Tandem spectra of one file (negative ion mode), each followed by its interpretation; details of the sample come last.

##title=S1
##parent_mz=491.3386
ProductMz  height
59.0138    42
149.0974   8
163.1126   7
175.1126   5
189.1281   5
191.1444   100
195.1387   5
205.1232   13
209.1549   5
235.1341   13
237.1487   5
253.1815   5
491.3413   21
Formula candidates: C29H47O6- 0.76. Top candidate: [M-H]- of C29H48O6. Assuming C29H47O6-: fragment formulas: 253.1815 C15H25O3-, 235.1341 C14H19O3-, 209.1549 C13H21O2-, 205.1232 C13H17O2-, 195.1387 C12H19O2-, 191.1444 C13H19O-, 189.1281 C13H17O-, 175.1126 C12H15O-, 163.1126 C11H15O-, 149.0974 C10H13O-, 59.0138 C2H3O2-. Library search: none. Collision energy 27.5.

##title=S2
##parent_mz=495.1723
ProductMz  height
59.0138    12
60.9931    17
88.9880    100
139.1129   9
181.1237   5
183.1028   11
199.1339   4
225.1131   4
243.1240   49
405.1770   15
Formula candidates: C20H31O14- 0.89. Assuming C20H31O14-: fragments: 405.1770 C18H29O10-, 243.1240 C12H19O5-, 183.1028 C10H15O3-, 181.1237 C11H17O2-, 139.1129 C9H15O-, 88.9880 C2HO4-, 60.9931 CHO3-, 59.0138 C2H3O2-. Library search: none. Collision energy 27.5.

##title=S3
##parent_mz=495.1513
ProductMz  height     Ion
58.0060    4
59.0139    95         C2H3O2-
61.9883    100
71.0138    48         C3H3O2-
85.0294    12         C4H5O2-
88.9880    18         C2HO4-
89.0244    46         C3H5O3-
101.0245   19         C4H5O3-
113.0246   17         C5H5O3-
119.0350   15         C4H7O4-
121.0297   6          C7H5O2-
123.0451   12         C7H7O2-
138.0560   14
139.0596   7
167.0352   35         C8H7O4-
213.0559   25         C13H9O3-
223.0402   4
224.0480   4
241.0509   79         C14H9O4-
256.0745   49         C15H12O4-•
271.0981   64         C16H15O4-
315.0876   9          C17H15O6-
Ion formula probably C23H27O12-. (p = 0.87). Collision energy 27.5.

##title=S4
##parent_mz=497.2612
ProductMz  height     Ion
55.0190    4          C3H3O-
57.0345    5          C3H5O-
59.0139    100        C2H3O2-
71.0138    27         C3H3O2-
73.0295    13         C3H5O2-
83.0138    9          C4H3O2-
85.0295    18         C4H5O2-
89.0244    8          C3H5O3-
99.0091    5          C4H3O3-
101.0244   38         C4H5O3-
113.0246   11         C5H5O3-
131.0351   16         C5H7O4-
161.0457   7          C6H9O5-
305.1975   60         C15H29O6-
437.2397   46         C20H37O10-
C22H41O12-; most likely C20H38O10 as [M+CH3COO]-. No structure assigned. (p = 0.87). Collision energy 27.5.

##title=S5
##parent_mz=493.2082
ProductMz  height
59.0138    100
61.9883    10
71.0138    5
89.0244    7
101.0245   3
Low-mass fragments fit 89.0244 C3H5O3-, 59.0138 C2H3O2-. Formula: undetermined. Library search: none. Collision energy 27.5.

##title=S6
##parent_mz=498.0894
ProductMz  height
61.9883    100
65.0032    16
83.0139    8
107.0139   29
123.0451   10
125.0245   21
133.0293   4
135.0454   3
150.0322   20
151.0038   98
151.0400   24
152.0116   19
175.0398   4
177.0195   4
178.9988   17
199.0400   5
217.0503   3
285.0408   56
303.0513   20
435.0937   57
Formula candidates: C20H20NO14- 0.86; C21H24NO9S2- 0.14. Assuming C20H20NO14-: assigned ions: 303.0513 C15H11O7-, 285.0408 C15H9O6-, 199.0400 C12H7O3-, 175.0398 C10H7O3-, 151.0400 C8H7O3-, 133.0293 C8H5O2-, 125.0245 C6H5O3-, 123.0451 C7H7O2-, 83.0139 C4H3O2-, 65.0032 C4HO-. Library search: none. Collision energy 27.5.

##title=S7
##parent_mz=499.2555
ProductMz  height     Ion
59.0139    22         C2H3O2-
121.0658   4          C8H9O-
135.0453   4          C8H7O2-
136.0530   75         C8H8O2-•
147.0815   4
149.0610   17         C9H9O2-
150.0687   11         C9H10O2-•
162.0684   4
164.0847   7
165.0922   100        C10H13O2-
171.1029   34         C9H15O3-
213.1136   20         C11H17O4-
301.0359   4
301.1811   4
319.1927   14         C19H27O4-
336.1954   6
337.2025   75         C19H29O5-
361.2018   3
499.2556   81         C25H39O10- precursor
Ion formula probably C25H39O10-. (p = 0.61). Collision energy 27.5.

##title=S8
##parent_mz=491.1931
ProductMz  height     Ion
59.0139    63         C2H3O2-
71.0138    23         C3H3O2-
72.9932    4
89.0244    45         C3H5O3-
113.0246   4          C5H5O3-
131.0351   3
145.0297   3
149.0456   5          C5H9O5-
224.0490   5
238.0640   6
241.0860   3
255.1031   11         C16H15O3-
266.0581   4
269.1184   4          C17H17O3-
283.0979   54         C17H15O4-
295.0976   6          C18H15O4-
296.1050   3
298.1212   5
311.0931   100        C18H15O5-
325.1101   8
326.1163   50         C19H18O5-•
341.1397   75         C20H21O5-
Tentatively COc1cc(C2Oc3c(OC)cc(CCCO)cc3C2COC2OCC(O)C(O)C2O)ccc1O or a related isomer (C25H32O10, [M-H]-). (p = 0.51). Collision energy 27.5.
Possible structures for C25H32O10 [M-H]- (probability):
COc1cc(C2Oc3c(OC)cc(CCCO)cc3C2COC2OCC(O)C(O)C2O)ccc1O (0.38)
Schizandriside, COc1cc(C2c3cc(O)c(OC)cc3CC(CO)C2COC2OCC(O)C(O)C2O)ccc1O (0.04)
COc1cc(C2Oc3c(OC)cc(CCCO)cc3C2COC2OC(CO)C(O)C2O)ccc1O (0.03)
not listed (0.55)

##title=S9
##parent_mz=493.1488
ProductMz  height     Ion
59.0139    100        C2H3O2-
61.9884    19
71.0139    32         C3H3O2-
72.9931    4
73.0296    12         C3H5O2-
85.0297    11         C4H5O2-
89.0244    25         C3H5O3-
95.0144    4
99.0087    4          C4H3O3-
101.0244   29         C4H5O3-
113.0246   11         C5H5O3-
116.9287   14
119.0351   4          C4H7O4-
131.0351   9          C5H7O4-
149.0455   3
161.0455   4
179.0558   4          C6H11O6-
271.1913   3
301.1654   28         C15H25O6-
433.1984   6
433.2555   15
493.1546   4          C21H30ClO11- precursor
Ion formula probably C21H30ClO11-. (p = 0.76). Collision energy 27.5.

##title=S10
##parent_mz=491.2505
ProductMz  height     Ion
59.0138    65         C2H3O2-
61.9884    5
71.0138    16         C3H3O2-
72.9930    5          C2HO3-
85.0296    7          C4H5O2-
87.0451    55         C4H7O2-
89.0244    11         C3H5O3-
101.0244   5          C4H5O3-
113.0246   6          C5H5O3-
122.0374   7
123.0451   4
135.0455   4
163.0400   5          C9H7O3-
207.1756   4
269.1761   100        C15H25O4-
283.0970   4
311.0927   10
314.1161   6
326.1169   7
329.1399   34
341.1386   9
431.2293   5          C21H35O9-
C23H39O11-; most likely C21H36O9 as [M+CH3COO]-. No structure assigned. (p = 0.70). Collision energy 27.5.

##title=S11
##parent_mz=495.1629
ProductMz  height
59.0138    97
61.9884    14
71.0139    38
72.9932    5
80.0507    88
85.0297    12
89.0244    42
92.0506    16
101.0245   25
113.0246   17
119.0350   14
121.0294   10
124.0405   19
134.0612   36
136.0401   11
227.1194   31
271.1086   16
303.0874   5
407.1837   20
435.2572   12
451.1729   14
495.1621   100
Losses from the precursor: CO2 to 451.1729. Low-mass fragments fit 124.0405 C6H6NO2-, 119.0350 C4H7O4-, 113.0246 C5H5O3-, 101.0245 C4H5O3-, 92.0506 C6H6N-, 89.0244 C3H5O3-, 85.0297 C4H5O2-, 80.0507 C5H6N-, 71.0139 C3H3O2-, 59.0138 C2H3O2-. Often a marker: 113.0246 (hexuronic acid or hexose fragment), 89.0244 (lactate); isomers are possible. Formula candidates: C23H31N2O6S2- 0.27; C22H27N2O11- 0.10. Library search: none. Collision energy 27.5.

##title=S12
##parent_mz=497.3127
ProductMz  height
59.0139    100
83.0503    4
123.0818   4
Formula candidates: C27H45O8- 0.73. Top candidate: [M-H]- of C27H46O8. Assuming C27H45O8-: peaks explained: 123.0818 C8H11O-, 83.0503 C5H7O-, 59.0139 C2H3O2-. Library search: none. Collision energy 27.5.

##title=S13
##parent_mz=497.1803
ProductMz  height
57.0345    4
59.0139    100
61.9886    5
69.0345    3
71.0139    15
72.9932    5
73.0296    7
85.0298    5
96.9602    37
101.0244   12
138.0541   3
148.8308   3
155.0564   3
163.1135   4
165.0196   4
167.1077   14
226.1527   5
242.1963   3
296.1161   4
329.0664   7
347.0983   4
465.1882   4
Low-mass fragments fit 101.0244 C4H5O3-, 73.0296 C3H5O2-, 71.0139 C3H3O2-, 59.0139 C2H3O2-. Formula candidates: C19H33N2O11S- 0.08. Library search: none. Collision energy 27.5.

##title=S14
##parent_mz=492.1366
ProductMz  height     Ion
59.0138    19         C2H3O2-
108.0218   9
123.0327   6
138.0198   100        C6H4NO3-
138.0561   90         C7H8NO2-
432.1516   18
Ion formula probably C19H26NO14-. (p = 0.78). Collision energy 27.5.
Possible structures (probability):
O=[N+]([O-])c1ccc(OC2OC(COC3OCC(O)C(O)C3O)C(O)C(O)C2O)cc1 as [M+CH3COO]- (0.27)
CC1OC(OC2C(Oc3ccc([N+](=O)[O-])cc3)OC(CO)C(O)C2O)C(O)C(O)C1O as [M+HCOO]- (0.16)
O=[N+]([O-])c1ccc(OC2OC(CO)C(O)C(O)C2OC2OCC(O)C(O)C2O)cc1 as [M+CH3COO]- (in silico) (0.06)
not listed (0.51)

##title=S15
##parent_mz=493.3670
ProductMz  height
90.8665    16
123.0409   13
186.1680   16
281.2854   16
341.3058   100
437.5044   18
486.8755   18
Formula candidates: C26H54O6P- 0.25; C33H49O3- 0.09. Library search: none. Collision energy 27.5.

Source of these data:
Study organism: Illicium henryi
Acquired on: Q Exactive
Dataset: Reference metabolome of Illicium henryi, several tissues, redundant spectra removed
